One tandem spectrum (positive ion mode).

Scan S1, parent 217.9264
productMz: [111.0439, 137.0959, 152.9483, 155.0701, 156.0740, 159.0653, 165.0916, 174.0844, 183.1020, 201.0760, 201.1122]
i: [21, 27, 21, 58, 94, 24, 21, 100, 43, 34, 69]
No annotation. The spectrum may be mixed. Observed at 631 s. Energy setting: 25.

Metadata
Species: Homo sapiens
MS platform: ABI Sciex 6600 TripleTOF
This injection: genotype: wild type; strain: PLC/PRF/5 (PLC) hepatocellular carcinoma cell line; material: Cultured cells; chromatography: HILIC; ACQUITY UPLC BEH Amide (100 x 2.1mm,1.7um)
Title: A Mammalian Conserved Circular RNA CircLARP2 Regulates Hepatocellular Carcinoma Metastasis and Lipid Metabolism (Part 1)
